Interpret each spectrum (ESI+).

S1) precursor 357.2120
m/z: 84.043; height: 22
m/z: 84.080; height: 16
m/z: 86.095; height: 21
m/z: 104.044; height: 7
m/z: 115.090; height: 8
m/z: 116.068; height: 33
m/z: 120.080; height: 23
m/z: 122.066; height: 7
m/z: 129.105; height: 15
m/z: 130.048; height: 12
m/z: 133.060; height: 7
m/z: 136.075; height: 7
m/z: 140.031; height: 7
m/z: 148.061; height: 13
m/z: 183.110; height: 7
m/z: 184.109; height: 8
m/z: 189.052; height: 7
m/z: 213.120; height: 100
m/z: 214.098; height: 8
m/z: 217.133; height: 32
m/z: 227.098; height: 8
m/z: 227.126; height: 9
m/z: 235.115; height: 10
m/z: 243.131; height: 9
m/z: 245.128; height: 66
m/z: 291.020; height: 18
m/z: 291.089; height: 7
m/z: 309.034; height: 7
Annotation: Likely formula C16H28N4O5 ([M+H]+, ion C16H29N4O5+). (p = 0.88). Eluted at 2.3 min.
Peak assignments: 84.080: C5H10N+; 86.095: C5H12N+; 120.080: C8H10N+; 133.060: C4H9N2O3+; 136.075: C8H10NO+; 148.061: C5H10NO4+; 217.133: C13H17N2O+ (C3H12N2O4 lost); 227.126: C12H19O4+ (C4H10N4O lost); 245.128: C14H17N2O2+ (C2H12N2O3 lost)

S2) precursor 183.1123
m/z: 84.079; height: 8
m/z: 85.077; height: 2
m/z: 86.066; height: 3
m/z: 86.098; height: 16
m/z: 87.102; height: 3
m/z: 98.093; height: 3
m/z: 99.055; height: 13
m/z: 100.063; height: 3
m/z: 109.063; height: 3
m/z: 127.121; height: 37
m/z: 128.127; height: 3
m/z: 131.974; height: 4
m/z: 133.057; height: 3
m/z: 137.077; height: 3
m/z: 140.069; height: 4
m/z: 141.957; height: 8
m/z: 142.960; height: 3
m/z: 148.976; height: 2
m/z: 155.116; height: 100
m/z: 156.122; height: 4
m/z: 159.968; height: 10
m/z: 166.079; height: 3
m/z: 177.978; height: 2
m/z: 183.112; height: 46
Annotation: Ion formula C9H15N2O2+; adduct and structure open. A better scan would help confirm this. Eluted at 2.3 min.

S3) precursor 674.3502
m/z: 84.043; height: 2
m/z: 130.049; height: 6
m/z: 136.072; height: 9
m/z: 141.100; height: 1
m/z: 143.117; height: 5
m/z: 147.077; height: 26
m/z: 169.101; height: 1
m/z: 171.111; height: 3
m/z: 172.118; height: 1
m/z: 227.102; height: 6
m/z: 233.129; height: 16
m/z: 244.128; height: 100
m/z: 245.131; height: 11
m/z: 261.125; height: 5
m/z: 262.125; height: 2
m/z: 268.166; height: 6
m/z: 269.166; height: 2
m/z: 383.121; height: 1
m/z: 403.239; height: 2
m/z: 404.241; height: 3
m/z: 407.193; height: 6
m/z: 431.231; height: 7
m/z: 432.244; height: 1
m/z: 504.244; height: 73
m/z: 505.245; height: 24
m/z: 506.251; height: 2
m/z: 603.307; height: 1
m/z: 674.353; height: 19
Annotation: [M+H]+ of C32H47N7O9; a weak lead is CC(N)C(=O)NC(C(=O)N1CCCC1C(=O)NC(Cc1ccc(O)cc1)C(=O)N1CCCC1C(=O)NC(CCC(N)=O)C(=O)O)C(C)C or something close to it. (p = 0.51). Eluted at 2.3 min.
Peak assignments: 130.049: C5H8NO3+; 143.117: C7H15N2O+; 147.077: C5H11N2O3+; 233.129: C13H17N2O2+; 674.353: precursor
Possible structures for C32H47N7O9 [M+H]+ (probability): CC(N)C(=O)NC(C(=O)N1CCCC1C(=O)NC(Cc1ccc(O)cc1)C(=O)N1CCCC1C(=O)NC(CCC(N)=O)C(=O)O)C(C)C: 0.51; other: 0.49

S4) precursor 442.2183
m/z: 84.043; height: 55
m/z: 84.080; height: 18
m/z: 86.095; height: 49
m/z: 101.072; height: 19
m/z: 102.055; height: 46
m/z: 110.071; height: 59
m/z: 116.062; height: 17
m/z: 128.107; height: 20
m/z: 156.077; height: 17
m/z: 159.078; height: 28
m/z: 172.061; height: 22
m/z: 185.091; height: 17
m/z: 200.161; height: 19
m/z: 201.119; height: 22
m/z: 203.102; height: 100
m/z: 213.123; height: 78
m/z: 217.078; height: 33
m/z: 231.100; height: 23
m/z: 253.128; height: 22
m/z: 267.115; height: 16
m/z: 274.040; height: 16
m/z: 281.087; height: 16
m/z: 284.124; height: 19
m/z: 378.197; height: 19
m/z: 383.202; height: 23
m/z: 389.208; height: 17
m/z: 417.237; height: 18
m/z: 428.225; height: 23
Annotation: By mass alone: 128.107 C7H14NO+, 102.055 C4H8NO2+, 86.095 C5H12N+, 84.080 C5H10N+. Possible markers: 86.095 (leucine or isoleucine immonium), 84.080 (lysine or pipecolate immonium). Eluted at 2.3 min.

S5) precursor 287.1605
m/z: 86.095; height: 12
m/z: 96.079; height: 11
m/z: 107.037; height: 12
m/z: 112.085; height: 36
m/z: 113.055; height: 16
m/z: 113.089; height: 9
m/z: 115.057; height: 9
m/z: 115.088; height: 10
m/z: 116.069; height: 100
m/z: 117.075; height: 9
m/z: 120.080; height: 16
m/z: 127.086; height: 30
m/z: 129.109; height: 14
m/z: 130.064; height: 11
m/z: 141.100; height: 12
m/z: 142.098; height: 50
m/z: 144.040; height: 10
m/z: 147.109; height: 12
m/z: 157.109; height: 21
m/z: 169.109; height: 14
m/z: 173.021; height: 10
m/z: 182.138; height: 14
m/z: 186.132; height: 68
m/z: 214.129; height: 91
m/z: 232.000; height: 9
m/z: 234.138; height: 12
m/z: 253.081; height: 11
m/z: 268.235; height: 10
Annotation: By mass alone: 120.080 C8H10N+, 86.095 C5H12N+. Possible markers: 120.080 (phenylalanine immonium). Eluted at 2.3 min.

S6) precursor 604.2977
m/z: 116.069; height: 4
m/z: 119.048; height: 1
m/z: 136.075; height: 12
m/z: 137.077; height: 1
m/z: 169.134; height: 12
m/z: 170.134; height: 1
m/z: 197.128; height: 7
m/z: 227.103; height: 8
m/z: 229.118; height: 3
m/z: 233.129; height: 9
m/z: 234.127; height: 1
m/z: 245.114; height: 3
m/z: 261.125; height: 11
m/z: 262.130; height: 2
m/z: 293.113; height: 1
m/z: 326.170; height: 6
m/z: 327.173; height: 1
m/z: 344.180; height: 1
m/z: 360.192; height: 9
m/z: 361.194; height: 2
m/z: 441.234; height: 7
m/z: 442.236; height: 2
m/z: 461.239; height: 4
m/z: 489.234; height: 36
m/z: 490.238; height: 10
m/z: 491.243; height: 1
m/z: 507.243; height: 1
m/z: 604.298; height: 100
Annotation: Likely beta-casochemotide-1, CC(C)C(NC(=O)C1CCCN1C(=O)C(N)Cc1ccc(O)cc1)C(=O)NC(CCC(=O)O)C(=O)N1CCCC1C(=O)O or a close isomer (C29H41N5O9, [M+H]+). Class: Polypeptides. (p = 0.77). Eluted at 2.4 min.
Peak assignments: 136.075: C8H10NO+; 169.134: C9H17N2O+; 197.128: C10H17N2O2+; 227.103: C10H15N2O4+; 229.118: C10H17N2O4+; 233.129: C13H17N2O2+; 245.114: C10H17N2O5+; 326.170: C15H24N3O5+; 360.192: C19H26N3O4+; 489.234: C24H33N4O7+ (C5H9NO2 lost); 604.298: precursor
Possible structures for C29H41N5O9 [M+H]+ (probability): beta-casochemotide-1, CC(C)C(NC(=O)C1CCCN1C(=O)C(N)Cc1ccc(O)cc1)C(=O)NC(CCC(=O)O)C(=O)N1CCCC1C(=O)O: 0.77; other: 0.23

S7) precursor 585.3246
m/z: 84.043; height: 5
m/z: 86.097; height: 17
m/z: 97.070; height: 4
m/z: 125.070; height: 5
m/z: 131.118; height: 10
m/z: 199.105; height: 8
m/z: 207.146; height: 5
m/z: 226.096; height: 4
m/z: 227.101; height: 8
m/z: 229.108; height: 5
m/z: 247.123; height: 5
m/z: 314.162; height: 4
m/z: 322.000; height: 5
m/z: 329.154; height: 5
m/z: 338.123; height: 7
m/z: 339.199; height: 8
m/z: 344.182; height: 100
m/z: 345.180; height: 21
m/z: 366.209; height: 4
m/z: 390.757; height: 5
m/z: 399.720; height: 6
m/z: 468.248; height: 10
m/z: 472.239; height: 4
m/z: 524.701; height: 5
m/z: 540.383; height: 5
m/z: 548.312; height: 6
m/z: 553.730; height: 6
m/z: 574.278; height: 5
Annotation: Likely formula C26H44N6O9 ([M+H]+, ion C26H45N6O9+). A better scan would help confirm this. (p = 0.72). Eluted at 2.4 min.
Peak assignments: 84.043: C4H6NO+; 86.097: C5H12N+; 125.070: C6H9N2O+; 131.118: C6H15N2O+; 207.146: C7H19N4O3+; 226.096: C13H12N3O+; 227.101: C10H15N2O4+; 247.123: C17H15N2+; 338.123: C16H20NO7+; 344.182: C15H26N3O6+; 345.180: C19H25N2O4+; 366.209: C16H32NO8+

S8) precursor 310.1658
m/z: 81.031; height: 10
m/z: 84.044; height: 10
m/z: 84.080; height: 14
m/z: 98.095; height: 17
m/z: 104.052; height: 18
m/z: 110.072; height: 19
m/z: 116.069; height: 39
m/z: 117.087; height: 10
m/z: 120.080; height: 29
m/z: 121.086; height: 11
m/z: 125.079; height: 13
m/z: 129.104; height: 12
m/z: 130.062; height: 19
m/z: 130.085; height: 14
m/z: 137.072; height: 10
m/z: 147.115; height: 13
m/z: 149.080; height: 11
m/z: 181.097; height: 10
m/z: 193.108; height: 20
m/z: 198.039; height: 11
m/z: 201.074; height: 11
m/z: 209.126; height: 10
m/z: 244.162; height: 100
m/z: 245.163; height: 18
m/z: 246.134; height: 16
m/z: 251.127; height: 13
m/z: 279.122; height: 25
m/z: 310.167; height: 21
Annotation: Precursor loses CH5N to 279.122. By mass alone: 120.080 C8H10N+, 98.095 C6H12N+, 84.080 C5H10N+. Possible markers: 120.080 (phenylalanine immonium). Eluted at 2.4 min.

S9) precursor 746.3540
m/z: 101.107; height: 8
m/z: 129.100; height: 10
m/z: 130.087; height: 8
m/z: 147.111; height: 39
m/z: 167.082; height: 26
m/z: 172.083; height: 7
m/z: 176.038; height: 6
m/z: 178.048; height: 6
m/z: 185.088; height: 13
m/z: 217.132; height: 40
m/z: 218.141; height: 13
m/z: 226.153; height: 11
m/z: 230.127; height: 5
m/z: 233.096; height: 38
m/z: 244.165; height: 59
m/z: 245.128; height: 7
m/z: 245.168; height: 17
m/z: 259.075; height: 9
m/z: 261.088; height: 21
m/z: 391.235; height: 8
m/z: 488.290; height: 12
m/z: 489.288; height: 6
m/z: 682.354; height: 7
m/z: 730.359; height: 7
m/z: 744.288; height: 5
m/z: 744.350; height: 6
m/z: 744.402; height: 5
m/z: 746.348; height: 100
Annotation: Likely formula C35H51N7O9S ([M+H]+, ion C35H52N7O9S+). Class: Polypeptides. (p = 0.82). Eluted at 2.4 min.
Peak assignments: 101.107: C5H13N2+; 130.087: C6H12NO2+; 167.082: C8H11N2O2+; 172.083: C5H10N5O2+; 176.038: C6H10NO3S+; 217.132: C13H17N2O+; 226.153: C11H20N3O2+; 230.127: C13H16N3O+; 244.165: C11H22N3O3+; 245.128: C14H17N2O2+; 746.348: precursor

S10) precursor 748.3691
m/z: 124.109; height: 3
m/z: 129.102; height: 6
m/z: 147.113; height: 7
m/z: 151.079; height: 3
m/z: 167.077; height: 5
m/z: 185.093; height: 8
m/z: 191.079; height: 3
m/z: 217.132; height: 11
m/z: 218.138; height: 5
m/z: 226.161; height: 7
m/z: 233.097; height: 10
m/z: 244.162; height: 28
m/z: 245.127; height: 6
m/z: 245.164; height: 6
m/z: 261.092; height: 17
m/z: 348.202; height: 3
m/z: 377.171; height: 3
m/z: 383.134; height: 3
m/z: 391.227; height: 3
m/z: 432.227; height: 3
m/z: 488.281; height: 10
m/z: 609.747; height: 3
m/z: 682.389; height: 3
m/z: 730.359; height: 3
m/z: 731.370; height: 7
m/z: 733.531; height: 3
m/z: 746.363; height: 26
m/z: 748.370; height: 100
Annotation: [M+H]+ of C35H53N7O9S; a weak lead is CSCCC(NC(=O)C(N)CCC(=O)O)C(=O)N1CCCC1C(=O)NC(Cc1ccccc1)C(=O)N1CCCC1C(=O)NC(CCCCN)C(=O)O or something close to it. Class: Polypeptides. (p = 0.65). Eluted at 2.4 min.
Peak assignments: 129.102: C6H13N2O+; 147.113: C6H15N2O2+; 151.079: C6H15O2S+; 185.093: C11H11N3+•; 217.132: C13H17N2O+; 233.097: C17H13O+; 245.127: C14H17N2O2+; 682.389: C35H52N7O7+ (H2O2S lost); 730.359: C35H52N7O8S+ (H2O lost); 731.370: C35H53N7O8S+•; 748.370: precursor
Possible structures for C35H53N7O9S [M+H]+ (probability): CSCCC(NC(=O)C(N)CCC(=O)O)C(=O)N1CCCC1C(=O)NC(Cc1ccccc1)C(=O)N1CCCC1C(=O)NC(CCCCN)C(=O)O: 0.65; other: 0.35

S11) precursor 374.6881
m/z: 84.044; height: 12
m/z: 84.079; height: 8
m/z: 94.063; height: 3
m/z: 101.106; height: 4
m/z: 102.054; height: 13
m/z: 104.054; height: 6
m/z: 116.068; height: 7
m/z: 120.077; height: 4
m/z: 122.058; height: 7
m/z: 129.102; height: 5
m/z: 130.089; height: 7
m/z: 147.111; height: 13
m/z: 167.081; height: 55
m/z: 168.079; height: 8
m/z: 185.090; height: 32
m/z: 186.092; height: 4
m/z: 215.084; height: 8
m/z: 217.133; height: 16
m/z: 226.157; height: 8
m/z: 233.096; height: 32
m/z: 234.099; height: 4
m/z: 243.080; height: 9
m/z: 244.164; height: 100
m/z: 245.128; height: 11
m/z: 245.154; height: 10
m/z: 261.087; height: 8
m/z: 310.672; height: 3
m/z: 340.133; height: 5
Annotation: By mass alone: 147.111 C6H15N2O2+, 102.054 C4H8NO2+, 84.044 C4H6NO+. Eluted at 2.4 min.

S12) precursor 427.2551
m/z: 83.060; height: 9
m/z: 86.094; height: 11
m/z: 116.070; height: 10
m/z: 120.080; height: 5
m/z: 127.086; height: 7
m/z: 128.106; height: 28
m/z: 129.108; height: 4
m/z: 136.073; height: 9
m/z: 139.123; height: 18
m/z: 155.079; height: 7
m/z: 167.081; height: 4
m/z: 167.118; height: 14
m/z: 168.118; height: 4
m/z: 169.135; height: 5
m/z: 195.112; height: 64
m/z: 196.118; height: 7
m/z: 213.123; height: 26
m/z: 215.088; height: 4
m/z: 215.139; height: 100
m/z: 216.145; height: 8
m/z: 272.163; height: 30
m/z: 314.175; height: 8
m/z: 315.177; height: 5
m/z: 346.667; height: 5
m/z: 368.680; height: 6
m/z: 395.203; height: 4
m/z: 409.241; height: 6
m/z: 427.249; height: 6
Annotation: Likely formula C20H34N4O6 ([M+H]+, ion C20H35N4O6+). (p = 0.79). Eluted at 2.5 min.
Peak assignments: 83.060: C4H7N2+; 116.070: C5H10NO2+; 120.080: C8H10N+; 127.086: C6H11N2O+; 128.106: C7H14NO+; 139.123: C8H15N2+; 167.081: C8H11N2O2+; 167.118: C9H15N2O+; 195.112: C10H15N2O2+; 196.118: C7H18NO5+; 213.123: C10H17N2O3+; 215.139: C10H19N2O3+; 272.163: C17H22NO2+ (C3H13N3O4 lost); 314.175: C19H24NO3+ (CH11N3O3 lost); 409.241: C20H33N4O5+ (H2O lost)

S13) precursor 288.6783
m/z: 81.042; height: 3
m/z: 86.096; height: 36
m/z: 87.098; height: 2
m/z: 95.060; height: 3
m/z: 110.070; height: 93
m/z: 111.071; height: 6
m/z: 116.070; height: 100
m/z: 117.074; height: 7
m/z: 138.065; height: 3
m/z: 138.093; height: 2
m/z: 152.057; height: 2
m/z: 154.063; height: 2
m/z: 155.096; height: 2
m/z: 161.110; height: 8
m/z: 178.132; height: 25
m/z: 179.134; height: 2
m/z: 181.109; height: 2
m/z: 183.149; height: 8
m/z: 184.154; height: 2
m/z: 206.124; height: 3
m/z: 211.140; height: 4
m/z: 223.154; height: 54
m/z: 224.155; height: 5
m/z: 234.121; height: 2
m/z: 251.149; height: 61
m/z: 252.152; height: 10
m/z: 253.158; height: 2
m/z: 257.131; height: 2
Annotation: By mass alone: 86.096 C5H12N+. Possible markers: 86.096 (leucine or isoleucine immonium). Eluted at 2.5 min.

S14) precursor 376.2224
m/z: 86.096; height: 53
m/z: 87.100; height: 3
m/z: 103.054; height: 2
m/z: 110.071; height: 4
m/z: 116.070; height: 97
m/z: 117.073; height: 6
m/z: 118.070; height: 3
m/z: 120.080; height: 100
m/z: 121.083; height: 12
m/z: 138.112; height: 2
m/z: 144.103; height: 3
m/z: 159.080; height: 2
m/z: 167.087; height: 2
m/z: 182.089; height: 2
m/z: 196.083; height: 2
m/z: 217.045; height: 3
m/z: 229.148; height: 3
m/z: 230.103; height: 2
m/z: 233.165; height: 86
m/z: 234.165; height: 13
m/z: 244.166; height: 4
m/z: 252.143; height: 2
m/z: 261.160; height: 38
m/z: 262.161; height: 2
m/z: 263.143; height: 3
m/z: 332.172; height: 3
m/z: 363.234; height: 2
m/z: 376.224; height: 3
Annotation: [M+H]+ of C20H29N3O4; a weak lead is Leu-Phe-Pro, CC(C)CC(N)C(=O)NC(Cc1ccccc1)C(=O)N1CCCC1C(=O)O or something close to it. (p = 0.52). Eluted at 2.5 min.
Peak assignments: 86.096: C5H12N+; 110.071: C5H8N3+; 116.070: C5H10NO2+; 120.080: C8H10N+; 233.165: C14H21N2O+ (C6H9NO3 lost); 261.160: C15H21N2O2+ (C5H9NO2 lost); 376.224: precursor
Possible structures for C20H29N3O4 [M+H]+ (probability): Leu-Phe-Pro, CC(C)CC(N)C(=O)NC(Cc1ccccc1)C(=O)N1CCCC1C(=O)O: 0.25; Ile-Phe-Pro, CCC(C)C(N)C(=O)NC(Cc1ccccc1)C(=O)N1CCCC1C(=O)O: 0.09; Phe-Leu-Pro, CC(C)CC(NC(=O)C(N)Cc1ccccc1)C(=O)N1CCCC1C(=O)O: 0.04; Phe-Ile-Pro, CCC(C)C(NC(=O)C(N)Cc1ccccc1)C(=O)N1CCCC1C(=O)O: 0.04; other: 0.58

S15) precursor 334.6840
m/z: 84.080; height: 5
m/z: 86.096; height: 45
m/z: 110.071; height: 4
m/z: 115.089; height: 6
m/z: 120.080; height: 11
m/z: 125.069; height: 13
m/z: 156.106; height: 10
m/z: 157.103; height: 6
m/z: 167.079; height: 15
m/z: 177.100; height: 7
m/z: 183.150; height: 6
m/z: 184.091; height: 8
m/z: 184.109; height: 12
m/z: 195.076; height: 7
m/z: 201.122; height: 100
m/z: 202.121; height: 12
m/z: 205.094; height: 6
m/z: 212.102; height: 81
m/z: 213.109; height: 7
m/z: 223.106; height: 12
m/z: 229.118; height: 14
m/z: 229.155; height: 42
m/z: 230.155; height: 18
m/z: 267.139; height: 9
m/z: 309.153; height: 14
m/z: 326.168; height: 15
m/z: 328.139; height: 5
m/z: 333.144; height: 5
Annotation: By mass alone: 120.080 C8H10N+, 86.096 C5H12N+. Possible markers: 86.096 (leucine or isoleucine immonium). Eluted at 2.6 min.

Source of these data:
Species named by the depositors: Homo sapiens
Mass spectrometer: maXis
Study design: Culture supernatant extracts of human microbiome project bacterial isolates were profiled by LC-MS. Isolates were grown aerobically or anaerobically in different media (BHI, RCM, TSB), with blanks and QC included.
Sample: medium: tryptic soy broth; method: C18 reverse phase, positive ESI, maXis Impact HD; material: culture supernatant; setting: anaerobic; strain: Prevotella nigrescens F0103; extract: SPE, 100% methanol elution
Project: HMP cultures full set
Accession: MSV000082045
